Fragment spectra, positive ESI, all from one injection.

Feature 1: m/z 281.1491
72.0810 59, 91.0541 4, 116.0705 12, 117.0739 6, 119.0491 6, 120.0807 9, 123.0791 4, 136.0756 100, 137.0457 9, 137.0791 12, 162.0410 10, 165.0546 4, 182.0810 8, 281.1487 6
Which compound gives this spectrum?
Fragments: 182.0810 C9H12NO3+, 136.0756 C8H10NO+, 120.0807 C8H10N+, 119.0491 C8H7O+, 116.0705 C5H10NO2+, 72.0810 C4H10N+. Tentatively Val-Tyr, CC(C)C(N)C(=O)NC(Cc1ccc(O)cc1)C(=O)O or a related isomer (C14H20N2O4, [M+H]+). Likely class: Carboxylic acids and derivatives. It comes off at 31 s.
Structure candidates for C14H20N2O4 [M+H]+, most likely first: Val-Tyr, CC(C)C(N)C(=O)NC(Cc1ccc(O)cc1)C(=O)O 0.22 | Tyrosyl-Valine, CC(C)C(NC(=O)C(N)Cc1ccc(O)cc1)C(=O)O 0.05 | not listed 0.73

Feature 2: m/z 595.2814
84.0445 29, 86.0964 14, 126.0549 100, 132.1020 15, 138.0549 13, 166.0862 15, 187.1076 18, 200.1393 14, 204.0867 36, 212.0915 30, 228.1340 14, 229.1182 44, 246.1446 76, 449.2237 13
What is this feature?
Neutral losses: C6H10O4 to 449.2237. Fragment formulas: 246.1446 C10H20N3O4+, 126.0549 C6H8NO2+. C24H43N4O13+; most likely C24H42N4O13 as [M+H]+. No structure assigned. It comes off at 37 s.

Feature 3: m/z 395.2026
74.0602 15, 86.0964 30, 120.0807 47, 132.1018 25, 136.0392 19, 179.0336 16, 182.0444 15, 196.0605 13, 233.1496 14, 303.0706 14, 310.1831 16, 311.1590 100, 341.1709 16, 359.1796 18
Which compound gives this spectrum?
Neutral losses: 3 H2O to 341.1709, C6H10O5 to 233.1496. C16H31N2O9+; most likely C16H30N2O9 as [M+H]+. No structure assigned. This scan alone may not settle the call. It comes off at 35 s.

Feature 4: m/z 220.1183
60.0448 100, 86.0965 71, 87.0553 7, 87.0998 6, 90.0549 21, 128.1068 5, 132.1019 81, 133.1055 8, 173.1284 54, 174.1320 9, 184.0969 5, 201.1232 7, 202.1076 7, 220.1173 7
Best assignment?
Assigned ions: 202.1076 C9H16NO4+, 132.1019 C6H14NO2+, 128.1068 C7H14NO+, 90.0549 C3H8NO2+, 86.0965 C5H12N+, 60.0448 C2H6NO+. Tentatively pantothenic acid, CC(C)(CO)C(O)C(=O)NCCC(=O)O (C9H17NO5, [M+H]+). It comes off at 32 s.
Structure candidates for C9H17NO5 [M+H]+, most likely first: pantothenic acid, CC(C)(CO)C(O)C(=O)NCCC(=O)O 0.59 | not listed 0.41

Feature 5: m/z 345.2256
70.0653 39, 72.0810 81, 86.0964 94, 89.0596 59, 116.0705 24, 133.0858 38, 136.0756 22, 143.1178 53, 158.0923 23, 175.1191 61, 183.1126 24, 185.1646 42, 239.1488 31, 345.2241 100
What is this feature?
Main product ions: 86.0964 C5H12N+, 72.0810 C4H10N+. Ion formula probably C14H29N6O4+. It comes off at 35 s.

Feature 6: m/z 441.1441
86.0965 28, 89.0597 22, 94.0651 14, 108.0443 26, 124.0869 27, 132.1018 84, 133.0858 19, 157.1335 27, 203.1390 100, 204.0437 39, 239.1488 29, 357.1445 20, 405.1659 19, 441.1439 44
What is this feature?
Fragments: 203.1390 C9H19N2O3+, 132.1018 C6H14NO2+, 86.0965 C5H12N+. [M+H]+ of C18H24N4O7S, probably Cc1cc(C)nc(NS(=O)(=O)c2ccc(NC3OC(CO)C(O)C(O)C3O)cc2)n1. Likely class: Benzene and substituted derivatives. It comes off at 34 s.
Structure candidates for C18H24N4O7S [M+H]+, most likely first: Cc1cc(C)nc(NS(=O)(=O)c2ccc(NC3OC(CO)C(O)C(O)C3O)cc2)n1 0.75 | not listed 0.25

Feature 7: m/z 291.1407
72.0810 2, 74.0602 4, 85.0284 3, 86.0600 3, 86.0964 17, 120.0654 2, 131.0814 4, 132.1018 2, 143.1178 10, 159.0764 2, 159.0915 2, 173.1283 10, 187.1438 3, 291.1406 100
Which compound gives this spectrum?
Fragments with one fitting formula: 173.1283 C8H17N2O2+, 143.1178 C7H15N2O+, 131.0814 C5H11N2O2+, 86.0964 C5H12N+, 86.0600 C4H8NO+, 85.0284 C4H5O2+, 74.0602 C3H8NO+, 72.0810 C4H10N+. Possible markers: 86.0964 (leucine or isoleucine immonium). Candidate ion formulas, none certain: C9H19N6O5+, score 0.20. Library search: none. It comes off at 34 s.

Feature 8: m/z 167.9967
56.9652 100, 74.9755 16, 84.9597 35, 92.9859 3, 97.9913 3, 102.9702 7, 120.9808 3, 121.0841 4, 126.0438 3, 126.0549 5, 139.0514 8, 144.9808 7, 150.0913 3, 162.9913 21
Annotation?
Likely calcium adduct ion: CaC5H6NO3+. It comes off at 38 s.

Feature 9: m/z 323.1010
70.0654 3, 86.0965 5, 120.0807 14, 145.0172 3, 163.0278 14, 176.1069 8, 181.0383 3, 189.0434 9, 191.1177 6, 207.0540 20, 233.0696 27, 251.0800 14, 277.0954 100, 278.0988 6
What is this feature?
Likely metal adduct ion. It comes off at 37 s.

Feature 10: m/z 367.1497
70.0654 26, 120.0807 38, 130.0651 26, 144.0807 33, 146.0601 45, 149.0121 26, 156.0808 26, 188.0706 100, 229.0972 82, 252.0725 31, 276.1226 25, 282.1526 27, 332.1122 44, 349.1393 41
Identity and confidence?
Neutral losses: H2O to 349.1393, H2O + NH3 to 332.1122. Fragment formulas: 332.1122 C17H18NO6+, 229.0972 C13H13N2O2+, 188.0706 C11H10NO2+, 146.0601 C9H8NO+. [M+H]+ of C17H22N2O7; probably 1-beta-D-Glucopyranosyl-L-tryptophan, NC(Cc1cn(C2OC(CO)C(O)C(O)C2O)c2ccccc12)C(=O)O or a near isomer. It comes off at 38 s.
Structure candidates for C17H22N2O7 [M+H]+, most likely first: Tryptophan 2-C-mannoside, NC(Cc1c(C2OC(CO)C(O)C(O)C2O)[nH]c2ccccc12)C(=O)O 0.30 | 1-beta-D-Glucopyranosyl-L-tryptophan, NC(Cc1cn(C2OC(CO)C(O)C(O)C2O)c2ccccc12)C(=O)O 0.22 | O=C(O)C1Cc2c([nH]c3ccccc23)C(C(O)C(O)C(O)C(O)CO)N1 0.03 | not listed 0.45

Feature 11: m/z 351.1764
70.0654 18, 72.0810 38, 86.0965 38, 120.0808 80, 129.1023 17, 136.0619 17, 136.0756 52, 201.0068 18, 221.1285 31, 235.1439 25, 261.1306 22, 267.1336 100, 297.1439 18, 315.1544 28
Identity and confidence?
Neutral losses: 2 H2O to 315.1544, 3 H2O to 297.1439. Main product ions: 267.1336 C13H19N2O4+, 136.0756 C8H10NO+, 120.0808 C8H10N+, 86.0965 C5H12N+. Ion formula probably C14H27N2O8+. It comes off at 39 s.

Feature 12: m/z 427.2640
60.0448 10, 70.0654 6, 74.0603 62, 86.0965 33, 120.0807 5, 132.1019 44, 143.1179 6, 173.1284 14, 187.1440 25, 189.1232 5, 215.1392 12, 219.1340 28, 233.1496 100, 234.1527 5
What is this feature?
Fragments with one fitting formula: 173.1284 C8H17N2O2+, 143.1179 C7H15N2O+, 132.1019 C6H14NO2+, 120.0807 C8H10N+, 86.0965 C5H12N+, 74.0603 C3H8NO+, 70.0654 C4H8N+, 60.0448 C2H6NO+. Possible markers: 86.0965 (leucine or isoleucine immonium). Candidate ion formulas, none certain: C18H39N2O9+, score 0.12. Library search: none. It comes off at 32 s.

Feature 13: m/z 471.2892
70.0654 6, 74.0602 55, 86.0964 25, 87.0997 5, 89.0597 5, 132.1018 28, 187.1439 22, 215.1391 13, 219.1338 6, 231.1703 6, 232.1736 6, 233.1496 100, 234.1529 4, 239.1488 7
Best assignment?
Fragments with one fitting formula: 132.1018 C6H14NO2+, 89.0597 C4H9O2+, 86.0964 C5H12N+, 74.0602 C3H8NO+, 70.0654 C4H8N+. Possible markers: 86.0964 (leucine or isoleucine immonium). Candidate ion formulas, none certain: C24H43N2O5S+, score 0.12. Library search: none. It comes off at 36 s.

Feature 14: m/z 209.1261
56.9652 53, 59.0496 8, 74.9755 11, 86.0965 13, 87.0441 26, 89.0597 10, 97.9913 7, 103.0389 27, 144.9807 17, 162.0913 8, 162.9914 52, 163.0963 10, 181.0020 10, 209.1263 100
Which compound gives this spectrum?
Ion formula C9H18N2NaO2+; adduct and structure open. Another ion of the same compound would help confirm this. It comes off at 35 s.

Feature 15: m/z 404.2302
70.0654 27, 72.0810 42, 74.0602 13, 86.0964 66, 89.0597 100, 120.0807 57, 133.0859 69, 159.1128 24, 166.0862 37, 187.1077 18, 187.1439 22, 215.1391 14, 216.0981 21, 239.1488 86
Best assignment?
Fragments with one fitting formula: 159.1128 C7H15N2O2+, 120.0807 C8H10N+, 89.0597 C4H9O2+, 86.0964 C5H12N+, 74.0602 C3H8NO+, 72.0810 C4H10N+, 70.0654 C4H8N+. Possible markers: 120.0807 (phenylalanine immonium), 89.0597 (polyethylene glycol unit), 86.0964 (leucine or isoleucine immonium). No formula scored well. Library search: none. It comes off at 34 s.

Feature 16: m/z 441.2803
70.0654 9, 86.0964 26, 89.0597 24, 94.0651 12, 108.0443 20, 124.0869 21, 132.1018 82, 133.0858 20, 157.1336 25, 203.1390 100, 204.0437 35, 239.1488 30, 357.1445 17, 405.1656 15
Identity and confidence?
Fragments with one fitting formula: 157.1336 C8H17N2O+, 132.1018 C6H14NO2+, 124.0869 C6H10N3+, 108.0443 C6H6NO+, 94.0651 C6H8N+, 89.0597 C4H9O2+, 86.0964 C5H12N+, 70.0654 C4H8N+. Possible markers: 89.0597 (polyethylene glycol unit), 86.0964 (leucine or isoleucine immonium). No formula scored well. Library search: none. It comes off at 36 s.

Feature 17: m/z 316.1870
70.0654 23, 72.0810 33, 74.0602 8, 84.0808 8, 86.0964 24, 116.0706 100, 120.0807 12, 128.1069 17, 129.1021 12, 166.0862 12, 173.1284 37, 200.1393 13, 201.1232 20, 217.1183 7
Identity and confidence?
Peaks explained: 201.1232 C9H17N2O3+, 173.1284 C8H17N2O2+, 116.0706 C5H10NO2+, 86.0964 C5H12N+, 72.0810 C4H10N+, 70.0654 C4H8N+. Tentatively Thr-Val-Pro, CC(C)C(NC(=O)C(N)C(C)O)C(=O)N1CCCC1C(=O)O or a related isomer (C14H25N3O5, [M+H]+). Likely class: Carboxylic acids and derivatives. It comes off at 32 s.
Structure candidates for C14H25N3O5 [M+H]+, most likely first: Thr-Val-Pro, CC(C)C(NC(=O)C(N)C(C)O)C(=O)N1CCCC1C(=O)O 0.24 | Val-Thr-Pro, CC(C)C(N)C(=O)NC(C(=O)N1CCCC1C(=O)O)C(C)O 0.09 | not listed 0.67

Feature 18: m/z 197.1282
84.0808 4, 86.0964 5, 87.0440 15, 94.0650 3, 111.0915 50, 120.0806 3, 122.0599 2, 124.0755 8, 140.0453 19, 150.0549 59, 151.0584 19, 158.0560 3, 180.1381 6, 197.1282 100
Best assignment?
Main product ions: 124.0755 C7H10NO+, 111.0915 C6H11N2+, 87.0440 C4H7O2+. Ion formula probably C10H17N2O2+. It comes off at 37 s.

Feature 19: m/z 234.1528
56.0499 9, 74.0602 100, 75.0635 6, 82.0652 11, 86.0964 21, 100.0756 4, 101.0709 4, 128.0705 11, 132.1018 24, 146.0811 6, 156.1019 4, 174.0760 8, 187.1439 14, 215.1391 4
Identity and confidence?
Tentatively Ile-Thr, CCC(C)C(N)C(=O)NC(C(=O)O)C(C)O or a related isomer (C10H20N2O4, [M+H]+). Likely class: Carboxylic acids and derivatives. What was isolated is the M+1 isotope of that ion. It comes off at 38 s.

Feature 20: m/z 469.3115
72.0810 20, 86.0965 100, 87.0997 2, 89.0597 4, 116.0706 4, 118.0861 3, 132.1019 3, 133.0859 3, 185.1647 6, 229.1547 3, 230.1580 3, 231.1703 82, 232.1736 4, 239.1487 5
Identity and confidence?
Fragments with one fitting formula: 86.0965 C5H12N+, 72.0810 C4H10N+. Possible markers: 86.0965 (leucine or isoleucine immonium). Candidate ion formulas, none certain: C21H45N2O9+, score 0.24. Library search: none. It comes off at 38 s.

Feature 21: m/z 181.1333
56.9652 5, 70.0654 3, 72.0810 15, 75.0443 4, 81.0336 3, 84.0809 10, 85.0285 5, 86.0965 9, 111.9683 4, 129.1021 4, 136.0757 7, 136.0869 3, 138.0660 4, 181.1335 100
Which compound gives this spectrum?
Neutral losses: C2H7N to 136.0757. Fragment formulas: 136.0757 C8H10NO+, 86.0965 C5H12N+, 84.0809 C5H10N+, 72.0810 C4H10N+. C10H17N2O+; most likely C10H16N2O as [M+H]+. No structure assigned. It comes off at 39 s.

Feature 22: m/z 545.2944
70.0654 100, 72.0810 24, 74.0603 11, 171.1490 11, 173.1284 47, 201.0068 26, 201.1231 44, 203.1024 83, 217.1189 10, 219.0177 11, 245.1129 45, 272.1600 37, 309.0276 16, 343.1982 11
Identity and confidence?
Fragments: 245.1129 C10H17N2O5+, 203.1024 C8H15N2O4+, 173.1284 C8H17N2O2+, 70.0654 C4H8N+. C23H41N6O9+; most likely C23H40N6O9 as [M+H]+. No structure assigned. Likely class: Polypeptides. It comes off at 37 s.
Structure candidates for C23H40N6O9 [M+H]+, most likely first: CC(NC(=O)C(NC(=O)C(N)C(C)O)C(C)C)C(=O)NC(C)C(=O)N1CCCC1C(=O)NC(CO)C(=O)O 0.46 | not listed 0.54

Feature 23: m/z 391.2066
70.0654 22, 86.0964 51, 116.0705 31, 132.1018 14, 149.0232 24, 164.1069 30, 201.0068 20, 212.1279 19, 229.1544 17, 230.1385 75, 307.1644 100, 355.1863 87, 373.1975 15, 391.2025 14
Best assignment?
Neutral losses: 2 H2O to 355.1863, C6H10O5 to 229.1544. C17H31N2O8+; most likely C17H30N2O8 as [M+H]+. No structure assigned. Likely class: Carboxylic acids and derivatives. This scan alone may not settle the call. It comes off at 34 s.
Structure candidates for C17H30N2O8 [M+H]+, most likely first: CC(C)CC(NC(=O)C1CCCN1CC(=O)C(O)C(O)C(O)CO)C(=O)O (in silico) 0.10 | not listed 0.90

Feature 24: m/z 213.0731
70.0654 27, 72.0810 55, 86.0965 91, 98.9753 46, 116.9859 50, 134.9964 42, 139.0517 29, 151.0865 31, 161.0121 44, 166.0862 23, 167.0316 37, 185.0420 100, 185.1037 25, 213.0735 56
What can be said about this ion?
Neutral losses: C2H4 to 185.0420, C2H6O to 167.0316. Fragments with one fitting formula: 70.0654 C4H8N+. Possible markers: 70.0654 (proline immonium). No formula scored well. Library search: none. It comes off at 39 s.

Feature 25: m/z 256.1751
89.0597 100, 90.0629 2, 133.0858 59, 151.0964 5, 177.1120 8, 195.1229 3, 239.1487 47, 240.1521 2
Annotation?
Neutral losses: NH3 to 239.1487. Fragment formulas: 239.1487 C10H23O6+, 89.0597 C4H9O2+. [M+NH4]+ of C10H22O6; probably pentaethylene glycol, OCCOCCOCCOCCOCCO or a near isomer. Likely class: Organooxygen compounds. It comes off at 34 s.
Structure candidates for C10H22O6 [M+NH4]+, most likely first: pentaethylene glycol, OCCOCCOCCOCCOCCO 0.46 | not listed 0.54

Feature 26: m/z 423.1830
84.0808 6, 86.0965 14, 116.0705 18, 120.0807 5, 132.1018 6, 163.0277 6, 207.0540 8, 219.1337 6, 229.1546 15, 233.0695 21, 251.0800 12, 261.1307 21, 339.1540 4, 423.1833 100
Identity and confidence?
Neutral losses: C6H10O5 to 261.1307. Fragments with one fitting formula: 132.1018 C6H14NO2+, 120.0807 C8H10N+, 116.0705 C5H10NO2+, 86.0965 C5H12N+, 84.0808 C5H10N+. Possible markers: 120.0807 (phenylalanine immonium), 86.0965 (leucine or isoleucine immonium), 84.0808 (lysine or pipecolate immonium). No formula scored well. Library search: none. It comes off at 33 s.

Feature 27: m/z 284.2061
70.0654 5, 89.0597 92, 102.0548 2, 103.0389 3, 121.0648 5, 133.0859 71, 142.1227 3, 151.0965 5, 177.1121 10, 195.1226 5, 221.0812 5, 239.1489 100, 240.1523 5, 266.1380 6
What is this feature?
Neutral losses: C2H7N to 239.1489. Peaks explained: 239.1489 C10H23O6+, 151.0965 C6H15O4+, 89.0597 C4H9O2+. Tentatively 3,6,9,12,15-Pentaoxaheptadecan-1-ol, CCOCCOCCOCCOCCOCCO (C12H26O6, [M+NH4]+). Likely class: Organooxygen compounds. It comes off at 36 s.
Structure candidates for C12H26O6 [M+NH4]+, most likely first: 3,6,9,12,15-Pentaoxaheptadecan-1-ol, CCOCCOCCOCCOCCOCCO 0.54 | not listed 0.46

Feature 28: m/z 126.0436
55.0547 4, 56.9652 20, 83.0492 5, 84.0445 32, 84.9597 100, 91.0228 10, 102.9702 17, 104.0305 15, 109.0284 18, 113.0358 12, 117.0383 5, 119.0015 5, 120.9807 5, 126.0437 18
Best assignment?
Fragments with one fitting formula: 84.0445 C4H6NO+. Possible markers: 84.0445 (glutamate or glutamine fragment). No formula scored well. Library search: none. It comes off at 32 s.

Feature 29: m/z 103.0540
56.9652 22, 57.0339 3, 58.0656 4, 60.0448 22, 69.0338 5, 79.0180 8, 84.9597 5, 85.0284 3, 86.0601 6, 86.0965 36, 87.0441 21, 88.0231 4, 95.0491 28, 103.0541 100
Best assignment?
No formula scored well. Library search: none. It comes off at 30 s.

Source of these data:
Organism or sample type: Homo sapiens
Instrument: Q Exactive
Study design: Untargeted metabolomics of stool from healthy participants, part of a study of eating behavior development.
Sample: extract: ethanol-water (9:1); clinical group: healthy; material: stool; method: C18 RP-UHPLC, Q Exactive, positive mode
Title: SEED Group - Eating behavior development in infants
